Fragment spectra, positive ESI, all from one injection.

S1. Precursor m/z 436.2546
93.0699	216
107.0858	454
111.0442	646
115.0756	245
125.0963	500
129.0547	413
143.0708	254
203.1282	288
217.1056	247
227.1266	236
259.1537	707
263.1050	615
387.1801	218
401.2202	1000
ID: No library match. Formula: undetermined. By mass alone: 143.0708 C7H11O3+, 129.0547 C6H9O3+, 125.0963 C8H13O+, 115.0756 C6H11O2+, 111.0442 C6H7O2+, 107.0858 C8H11+, 93.0699 C7H9+. Elutes at 559 s.

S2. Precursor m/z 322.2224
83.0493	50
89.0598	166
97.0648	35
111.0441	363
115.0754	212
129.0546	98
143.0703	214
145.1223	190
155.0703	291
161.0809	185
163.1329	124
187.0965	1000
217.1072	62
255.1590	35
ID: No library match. Formula: undetermined. By mass alone: 163.1329 C8H19O3+, 161.0809 C7H13O4+, 145.1223 C8H17O2+, 115.0754 C6H11O2+, 111.0441 C6H7O2+, 89.0598 C4H9O2+, 83.0493 C5H7O+. Often a marker: 89.0598 (polyethylene glycol unit); isomers are possible. Elutes at 561 s.

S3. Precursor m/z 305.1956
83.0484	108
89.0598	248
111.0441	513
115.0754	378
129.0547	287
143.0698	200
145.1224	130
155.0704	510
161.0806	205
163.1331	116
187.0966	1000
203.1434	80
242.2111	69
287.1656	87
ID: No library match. Formula: undetermined. By mass alone: 163.1331 C8H19O3+, 145.1224 C8H17O2+, 129.0547 C6H9O3+, 115.0754 C6H11O2+, 89.0598 C4H9O2+. Often a marker: 89.0598 (polyethylene glycol unit); isomers are possible. Elutes at 561 s.

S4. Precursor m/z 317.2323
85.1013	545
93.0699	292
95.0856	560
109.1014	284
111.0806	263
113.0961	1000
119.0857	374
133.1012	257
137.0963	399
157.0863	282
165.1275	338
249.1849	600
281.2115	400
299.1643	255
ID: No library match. Formula: undetermined. By mass alone: 157.0863 C8H13O3+, 113.0961 C7H13O+, 111.0806 C7H11O+, 109.1014 C8H13+, 95.0856 C7H11+, 93.0699 C7H9+, 85.1013 C6H13+. Elutes at 561 s.

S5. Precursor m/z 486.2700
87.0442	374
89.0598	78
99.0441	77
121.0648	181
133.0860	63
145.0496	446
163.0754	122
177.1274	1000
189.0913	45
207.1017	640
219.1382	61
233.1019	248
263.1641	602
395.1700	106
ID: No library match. Formula: undetermined. By mass alone: 145.0496 C6H9O4+, 133.0860 C6H13O3+, 121.0648 C8H9O+, 99.0441 C5H7O2+, 89.0598 C4H9O2+, 87.0442 C4H7O2+. Elutes at 563 s.

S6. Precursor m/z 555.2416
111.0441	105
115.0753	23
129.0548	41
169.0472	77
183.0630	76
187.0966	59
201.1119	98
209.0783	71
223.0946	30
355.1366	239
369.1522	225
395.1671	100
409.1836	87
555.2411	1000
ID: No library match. Formula: undetermined. By mass alone: 129.0548 C6H9O3+, 115.0753 C6H11O2+, 111.0441 C6H7O2+. Elutes at 563 s.

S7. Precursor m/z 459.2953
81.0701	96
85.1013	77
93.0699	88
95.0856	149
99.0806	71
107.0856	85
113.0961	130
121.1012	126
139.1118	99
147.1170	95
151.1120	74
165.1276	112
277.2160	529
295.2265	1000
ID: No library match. Formula: undetermined. By mass alone: 165.1276 C11H17O+, 151.1120 C10H15O+, 147.1170 C11H15+, 139.1118 C9H15O+, 121.1012 C9H13+, 113.0961 C7H13O+, 107.0856 C8H11+, 99.0806 C6H11O+, 95.0856 C7H11+, 93.0699 C7H9+, 85.1013 C6H13+, 81.0701 C6H9+. Elutes at 564 s.

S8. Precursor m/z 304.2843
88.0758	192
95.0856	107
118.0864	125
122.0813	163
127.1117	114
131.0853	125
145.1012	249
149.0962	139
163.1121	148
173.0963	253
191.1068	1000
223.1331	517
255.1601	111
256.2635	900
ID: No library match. Formula: undetermined. By mass alone: 122.0813 C4H12NO3+, 118.0864 C5H12NO2+, 95.0856 C7H11+, 88.0758 C4H10NO+. Elutes at 564 s.

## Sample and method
Source given for the study: environmental samples
Acquired on: Q Exactive
Extract: solid-phase extraction (PPL)
Setting: coral reef, Moorea
Material: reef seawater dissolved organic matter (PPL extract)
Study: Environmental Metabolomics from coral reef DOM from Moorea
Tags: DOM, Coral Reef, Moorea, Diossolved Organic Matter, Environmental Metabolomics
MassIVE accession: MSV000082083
